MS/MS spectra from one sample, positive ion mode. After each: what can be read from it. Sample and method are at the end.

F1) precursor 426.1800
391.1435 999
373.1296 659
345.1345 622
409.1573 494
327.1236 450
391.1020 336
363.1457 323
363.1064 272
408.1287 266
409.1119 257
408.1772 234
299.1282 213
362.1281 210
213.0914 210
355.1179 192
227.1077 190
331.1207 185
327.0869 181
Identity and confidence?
Mass differences fit H2O + NH3 to 391.1435. No confident formula. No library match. Retention 227 s.

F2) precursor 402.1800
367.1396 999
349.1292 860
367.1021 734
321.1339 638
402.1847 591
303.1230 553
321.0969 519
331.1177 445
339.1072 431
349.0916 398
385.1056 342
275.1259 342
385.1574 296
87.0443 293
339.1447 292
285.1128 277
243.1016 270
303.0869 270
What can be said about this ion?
Reads as metal adduct ion. Retention 228 s.

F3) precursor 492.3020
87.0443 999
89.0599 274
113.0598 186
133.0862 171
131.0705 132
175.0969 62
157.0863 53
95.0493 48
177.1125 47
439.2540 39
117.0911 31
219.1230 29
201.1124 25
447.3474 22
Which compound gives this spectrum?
Tentatively OCCOCCOCCOCCOCCOOCCOCCOCCOCCOCCO or a related isomer (C20H42O12, [M+NH4]+). Retention 229 s.
Peak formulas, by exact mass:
- 87.0443 C4H7O2+
- 89.0599 C4H9O2+
- 95.0493 C6H7O+
- 113.0598 C6H9O2+
- 131.0705 C6H11O3+
- 133.0862 C6H13O3+
- 157.0863 C8H13O3+
- 175.0969 C8H15O4+
- 177.1125 C8H17O4+
Ranked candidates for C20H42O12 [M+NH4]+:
- OCCOCCOCCOCCOCCOOCCOCCOCCOCCOCCO, p=20%
- not listed, p=80%

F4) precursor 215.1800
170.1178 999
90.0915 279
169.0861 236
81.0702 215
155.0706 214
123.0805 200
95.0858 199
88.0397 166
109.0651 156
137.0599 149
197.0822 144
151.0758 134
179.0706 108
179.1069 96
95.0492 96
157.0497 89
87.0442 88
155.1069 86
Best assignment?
Small ions: 95.0858 C7H11+, 81.0702 C6H9+. No confident formula. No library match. Retention 229 s.

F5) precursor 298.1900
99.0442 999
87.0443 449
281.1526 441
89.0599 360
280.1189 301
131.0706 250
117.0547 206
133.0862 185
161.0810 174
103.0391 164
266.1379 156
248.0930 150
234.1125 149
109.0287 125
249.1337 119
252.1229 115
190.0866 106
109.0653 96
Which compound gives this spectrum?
Small ions: 133.0862 C6H13O3+, 109.0653 C7H9O+, 89.0599 C4H9O2+, 87.0443 C4H7O2+. Commonly read as 133.0862 (polyethylene glycol unit), 89.0599 (polyethylene glycol unit), though other structures fit. No confident formula. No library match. Retention 230 s.

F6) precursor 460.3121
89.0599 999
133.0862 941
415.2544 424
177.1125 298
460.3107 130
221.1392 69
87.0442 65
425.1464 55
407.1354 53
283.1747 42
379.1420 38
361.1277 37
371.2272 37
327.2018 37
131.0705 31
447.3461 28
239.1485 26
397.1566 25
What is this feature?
Tentatively PEG-10EO, CCOCCOCCOCCOCCOCCOCCOCCOCCOCCO (C20H42O10, [M+NH4]+). Retention 230 s.
Peak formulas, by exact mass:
- 87.0442 C4H7O2+
- 89.0599 C4H9O2+
- 133.0862 C6H13O3+
- 177.1125 C8H17O4+
- 221.1392 C10H21O5+
- 283.1747 C12H27O7+
- 415.2544 C18H39O10+ loss of C2H7N
- 460.3107 C20H46NO10+ precursor
Ranked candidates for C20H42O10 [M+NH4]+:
- PEG-10EO, CCOCCOCCOCCOCCOCCOCCOCCOCCOCCO, p=53%
- not listed, p=47%

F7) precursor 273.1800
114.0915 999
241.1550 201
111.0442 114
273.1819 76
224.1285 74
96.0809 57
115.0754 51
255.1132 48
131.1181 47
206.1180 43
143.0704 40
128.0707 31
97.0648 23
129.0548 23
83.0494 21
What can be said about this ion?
C13H25N2O4+; most likely C13H24N2O4 as [M+H]+. No structure assigned. Likely class: Fatty Acyls. Retention 232 s.
Peak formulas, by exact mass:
- 96.0809 C6H10N+
- 111.0442 C6H7O2+
- 114.0915 C6H12NO+
- 115.0754 C6H11O2+
- 131.1181 C6H15N2O+
- 143.0704 C7H11O3+
- 206.1180 C12H16NO2+ loss of CH9NO2
- 224.1285 C12H18NO3+ loss of CH7NO
- 241.1550 C12H21N2O3+ loss of CH4O
- 273.1819 C13H25N2O4+ precursor
Ranked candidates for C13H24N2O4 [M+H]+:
- NC(=O)CCCCCNC(=O)CCCCCC(=O)O (in silico), p=7%
- COC(=O)CCCCC(=O)NCCCCCC(N)=O (in silico), p=5%
- not listed, p=88%

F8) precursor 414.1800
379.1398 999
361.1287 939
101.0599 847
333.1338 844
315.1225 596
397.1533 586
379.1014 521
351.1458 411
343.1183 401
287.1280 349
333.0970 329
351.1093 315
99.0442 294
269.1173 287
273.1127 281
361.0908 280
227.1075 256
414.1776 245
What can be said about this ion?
Reads as metal adduct ion. A better scan would help confirm this. Retention 233 s.

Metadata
Source given for the study: environmental samples
Mass spectrometer: Q Exactive
Preparation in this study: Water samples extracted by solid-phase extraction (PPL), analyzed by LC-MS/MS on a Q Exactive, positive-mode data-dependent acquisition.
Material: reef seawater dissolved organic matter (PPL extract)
Extract: solid-phase extraction (PPL)
Setting: coral reef, Moorea
Title: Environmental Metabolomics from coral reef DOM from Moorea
